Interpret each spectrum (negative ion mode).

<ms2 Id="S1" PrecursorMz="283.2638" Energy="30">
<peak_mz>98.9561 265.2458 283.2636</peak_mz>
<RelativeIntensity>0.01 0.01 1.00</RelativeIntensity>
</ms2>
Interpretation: Ion formula probably C18H35O2-. This scan alone may not settle the call. RT = 42 s

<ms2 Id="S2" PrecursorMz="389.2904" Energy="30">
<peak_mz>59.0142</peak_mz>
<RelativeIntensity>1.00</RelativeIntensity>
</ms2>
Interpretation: Ion formula probably C21H41O6-. Estimated probability 0.85. RT = 42 s.
Peaks: 59.0142 C2H3O2-

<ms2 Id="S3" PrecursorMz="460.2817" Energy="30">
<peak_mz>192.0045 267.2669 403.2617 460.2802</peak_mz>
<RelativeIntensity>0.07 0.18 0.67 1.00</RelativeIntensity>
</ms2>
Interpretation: Tentative formulas, best first: C25H38N3O5- (77% of fragment height). RT = 43 s

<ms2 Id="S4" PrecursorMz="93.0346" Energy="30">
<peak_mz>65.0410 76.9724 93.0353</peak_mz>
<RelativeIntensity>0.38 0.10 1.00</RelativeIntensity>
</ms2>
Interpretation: Composition C6H5O-; not identified further. This scan alone may not settle the call. RT = 43 s

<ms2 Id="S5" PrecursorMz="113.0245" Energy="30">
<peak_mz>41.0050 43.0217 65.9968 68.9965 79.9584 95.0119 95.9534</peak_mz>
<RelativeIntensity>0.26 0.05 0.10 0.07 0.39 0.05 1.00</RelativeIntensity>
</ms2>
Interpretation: Ion formula probably C5H5O3-. This scan alone may not settle the call. Some main peaks are unassigned, so the spectrum may be mixed. RT = 43 s

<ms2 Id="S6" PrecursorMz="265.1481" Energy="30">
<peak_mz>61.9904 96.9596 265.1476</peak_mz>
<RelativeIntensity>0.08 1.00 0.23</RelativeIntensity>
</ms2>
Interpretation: [M-H]- of C12H26O4S; probably Dodecyl sulfate, CCCCCCCCCCCCOS(=O)(=O)O or a near isomer. Class: Organic sulfuric acids and derivatives. Estimated probability 0.90. RT = 44 s.
Peaks: 96.9596 HO4S- (loss of C12H24) | 265.1476 C12H25O4S- precursor
Chance of each structure for C12H26O4S [M-H]-: Dodecyl sulfate, CCCCCCCCCCCCOS(=O)(=O)O: 90% | something else: 10%

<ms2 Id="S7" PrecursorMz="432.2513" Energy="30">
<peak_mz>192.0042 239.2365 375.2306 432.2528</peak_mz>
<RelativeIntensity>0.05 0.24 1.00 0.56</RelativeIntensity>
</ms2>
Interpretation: Likely formula C21H40NO6P ([M-H]-, ion C21H39NO6P-). Estimated probability 0.72. RT = 44 s.
Peaks: 375.2306 C19H36O5P- (loss of C2H3NO) | 432.2528 C21H39NO6P- precursor
Chance of each structure for C21H40NO6P [M-H]-: CCCCCCCCCCCCCCC=COCC(O)COP(=O)(O)OCC#N (in silico): 14% | something else: 86%

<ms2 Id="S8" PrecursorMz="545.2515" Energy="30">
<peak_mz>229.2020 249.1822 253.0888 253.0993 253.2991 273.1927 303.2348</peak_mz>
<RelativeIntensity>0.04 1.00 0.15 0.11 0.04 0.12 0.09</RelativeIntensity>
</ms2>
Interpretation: Ion formula probably C27H42ClO9-. This ion alone may not settle the call. Some main peaks are unassigned, so the spectrum may be mixed. RT = 44 s

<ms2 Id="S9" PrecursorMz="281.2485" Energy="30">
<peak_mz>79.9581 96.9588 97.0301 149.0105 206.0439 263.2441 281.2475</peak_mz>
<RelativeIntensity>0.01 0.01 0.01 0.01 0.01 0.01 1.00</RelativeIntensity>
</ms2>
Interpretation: Composition C18H33O2-; not identified further. RT = 45 s

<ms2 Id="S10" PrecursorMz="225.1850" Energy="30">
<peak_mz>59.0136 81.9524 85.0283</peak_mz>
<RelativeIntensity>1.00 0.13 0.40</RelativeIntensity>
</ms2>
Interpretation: Ion formula probably C14H25O2-. Estimated probability 0.61. RT = 46 s.
Peaks: 59.0136 C2H3O2- (loss of C12H22)

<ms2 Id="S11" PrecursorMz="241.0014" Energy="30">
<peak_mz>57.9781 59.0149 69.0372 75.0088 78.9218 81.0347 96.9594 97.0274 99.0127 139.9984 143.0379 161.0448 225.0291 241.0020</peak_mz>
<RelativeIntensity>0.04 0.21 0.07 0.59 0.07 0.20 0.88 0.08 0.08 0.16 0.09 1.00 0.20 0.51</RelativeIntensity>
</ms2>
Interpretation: Neutral losses: SO3 to 161.0448. Fragments with one fitting formula: 81.0347 C5H5O-, 75.0088 C2H3O3-. Tentative formulas, best first: C6H9O8S- (52% of fragment height). RT = 46 s

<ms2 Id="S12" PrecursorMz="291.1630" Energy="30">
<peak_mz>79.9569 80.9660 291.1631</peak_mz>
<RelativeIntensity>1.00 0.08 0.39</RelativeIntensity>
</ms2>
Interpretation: Likely formula C14H28O4S ([M-H]-, ion C14H27O4S-). This scan alone may not settle the call. Estimated probability 0.92. RT = 46 s.
Peaks: 80.9660 HO3S- | 291.1631 C14H27O4S- precursor

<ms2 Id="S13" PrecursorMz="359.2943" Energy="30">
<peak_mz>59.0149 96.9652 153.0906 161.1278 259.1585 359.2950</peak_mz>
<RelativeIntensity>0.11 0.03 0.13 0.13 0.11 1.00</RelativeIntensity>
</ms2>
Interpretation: Ion formula probably C22H40NaO2-. This ion alone may not settle the call. RT = 46 s

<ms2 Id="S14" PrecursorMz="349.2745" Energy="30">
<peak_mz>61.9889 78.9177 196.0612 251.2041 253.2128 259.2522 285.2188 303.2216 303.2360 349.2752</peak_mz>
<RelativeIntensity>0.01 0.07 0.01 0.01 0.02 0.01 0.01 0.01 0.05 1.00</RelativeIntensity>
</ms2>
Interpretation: Composition C22H37O3-; not identified further. This ion alone may not settle the call. RT = 48 s

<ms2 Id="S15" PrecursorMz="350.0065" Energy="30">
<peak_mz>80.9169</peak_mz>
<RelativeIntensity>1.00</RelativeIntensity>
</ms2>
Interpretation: Reads as inorganic or metal-containing ion. This scan alone may not settle the call. Estimated probability 0.78. RT = 49 s

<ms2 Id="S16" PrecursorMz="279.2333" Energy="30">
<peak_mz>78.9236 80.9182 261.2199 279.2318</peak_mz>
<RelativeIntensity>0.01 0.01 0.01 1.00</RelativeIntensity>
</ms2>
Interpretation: Ion formula probably C18H31O2-. This scan alone may not settle the call. RT = 50 s

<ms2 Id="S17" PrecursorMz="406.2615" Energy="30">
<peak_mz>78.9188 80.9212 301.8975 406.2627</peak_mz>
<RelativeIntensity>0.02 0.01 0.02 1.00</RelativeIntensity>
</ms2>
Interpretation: Composition C20H40NO5S-; not identified further. This scan alone may not settle the call. RT = 50 s

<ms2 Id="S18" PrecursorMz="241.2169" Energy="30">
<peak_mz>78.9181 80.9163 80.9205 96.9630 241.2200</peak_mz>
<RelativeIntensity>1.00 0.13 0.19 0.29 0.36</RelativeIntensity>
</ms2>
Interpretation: Composition C15H29O2-; not identified further. Some main peaks are unassigned, so the spectrum may be mixed. RT = 50 s

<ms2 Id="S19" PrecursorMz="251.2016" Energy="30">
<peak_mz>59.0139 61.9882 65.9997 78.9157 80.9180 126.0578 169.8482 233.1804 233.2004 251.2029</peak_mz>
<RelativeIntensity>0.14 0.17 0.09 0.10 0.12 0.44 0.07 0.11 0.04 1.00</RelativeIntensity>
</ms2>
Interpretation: Ion formula probably C16H27O2-. RT = 50 s

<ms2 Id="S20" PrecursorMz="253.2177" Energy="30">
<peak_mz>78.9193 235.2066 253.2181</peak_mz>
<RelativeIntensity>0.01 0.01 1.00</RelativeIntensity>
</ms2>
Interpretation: Ion formula probably C16H29O2-. This scan alone may not settle the call. RT = 50 s

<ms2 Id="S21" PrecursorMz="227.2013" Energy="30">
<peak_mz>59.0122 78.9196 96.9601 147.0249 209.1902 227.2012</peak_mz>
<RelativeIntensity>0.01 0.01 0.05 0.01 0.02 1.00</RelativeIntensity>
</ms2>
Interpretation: Composition C14H27O2-; not identified further. RT = 51 s

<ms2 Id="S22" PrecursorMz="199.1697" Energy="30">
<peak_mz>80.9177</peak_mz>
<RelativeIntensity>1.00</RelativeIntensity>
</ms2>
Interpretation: Ion formula probably C12H23O2-. This scan alone may not settle the call. Some main peaks are unassigned, so the spectrum may be mixed. RT = 51 s

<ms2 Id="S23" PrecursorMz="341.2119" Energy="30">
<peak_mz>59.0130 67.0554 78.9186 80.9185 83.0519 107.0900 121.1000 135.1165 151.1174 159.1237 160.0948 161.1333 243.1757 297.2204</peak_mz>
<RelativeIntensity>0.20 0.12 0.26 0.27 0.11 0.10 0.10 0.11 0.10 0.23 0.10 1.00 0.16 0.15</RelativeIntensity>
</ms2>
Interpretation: A weak lead: FA 22:7;O, C22H30O3, [M-H]-. Estimated probability 0.58. RT = 52 s.
Peaks: 59.0130 C2H3O2- | 67.0554 C5H7- | 161.1333 C12H17- (loss of C10H12O3) | 243.1757 C17H23O- (loss of C5H6O2)

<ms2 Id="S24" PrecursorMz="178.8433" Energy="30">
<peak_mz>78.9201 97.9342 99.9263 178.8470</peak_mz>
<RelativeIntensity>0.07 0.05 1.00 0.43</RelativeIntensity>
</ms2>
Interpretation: Reads as inorganic or metal-containing ion. Estimated probability 0.80. RT = 53 s

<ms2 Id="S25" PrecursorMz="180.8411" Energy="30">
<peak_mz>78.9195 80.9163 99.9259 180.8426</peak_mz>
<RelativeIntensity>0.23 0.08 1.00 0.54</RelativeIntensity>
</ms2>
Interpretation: Reads as inorganic or metal-containing ion. Estimated probability 0.80. RT = 53 s

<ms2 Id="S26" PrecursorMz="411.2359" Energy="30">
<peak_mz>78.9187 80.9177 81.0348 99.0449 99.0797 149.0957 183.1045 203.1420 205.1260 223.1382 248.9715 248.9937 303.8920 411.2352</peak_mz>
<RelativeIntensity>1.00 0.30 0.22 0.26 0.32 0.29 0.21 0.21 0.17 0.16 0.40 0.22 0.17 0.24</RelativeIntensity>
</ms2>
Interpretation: Ion formula probably C22H35O7-. This scan alone may not settle the call. Some main peaks are unassigned, so the spectrum may be mixed. RT = 56 s

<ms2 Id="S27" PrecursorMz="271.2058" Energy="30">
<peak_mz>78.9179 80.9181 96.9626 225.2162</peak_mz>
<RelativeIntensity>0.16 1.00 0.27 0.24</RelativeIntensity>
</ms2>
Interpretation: Ion formula probably C19H27O-. This ion alone may not settle the call. Some main peaks are unassigned, so the spectrum may be mixed. RT = 56 s

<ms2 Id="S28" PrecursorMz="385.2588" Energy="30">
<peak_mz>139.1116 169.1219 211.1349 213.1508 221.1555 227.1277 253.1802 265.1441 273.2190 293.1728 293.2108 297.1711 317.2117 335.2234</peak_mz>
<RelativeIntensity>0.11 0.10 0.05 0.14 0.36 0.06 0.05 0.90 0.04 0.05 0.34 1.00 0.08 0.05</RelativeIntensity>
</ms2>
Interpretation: Tentative formulas, best first: C21H37O6- (57% of fragment height). If right, neutral C21H38O6, [M-H]-. If C21H37O6-: fragment formulas: 335.2234 C20H31O4-, 317.2117 C20H29O3-, 297.1711 C16H25O5-, 293.2108 C18H29O3-, 253.1802 C15H25O3-, 227.1277 C12H19O4-, 221.1555 C14H21O2-, 211.1349 C12H19O3-. RT = 57 s

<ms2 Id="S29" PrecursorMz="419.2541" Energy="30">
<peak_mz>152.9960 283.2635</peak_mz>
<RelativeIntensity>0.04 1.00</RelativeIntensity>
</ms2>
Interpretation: Ion formula probably C21H40O6P-. Estimated probability 0.67. RT = 57 s.
Peaks: 152.9960 C3H6O5P- | 283.2635 C18H35O2- (loss of C3H5O4P)
Chance of each structure for C21H41O6P [M-H]-: CPA(18:0/0:0), CCCCCCCCCCCCCCCCCC(=O)OCC1COP(=O)(O)O1: 46% | something else: 54%

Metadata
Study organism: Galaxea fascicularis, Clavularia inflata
Mass spectrometer: ABI Sciex 6600 TripleTOF
Method: HILIC, negative mode
Material: whole coral holobiont
Treatment: control (27 °C)
Time: 72 h
This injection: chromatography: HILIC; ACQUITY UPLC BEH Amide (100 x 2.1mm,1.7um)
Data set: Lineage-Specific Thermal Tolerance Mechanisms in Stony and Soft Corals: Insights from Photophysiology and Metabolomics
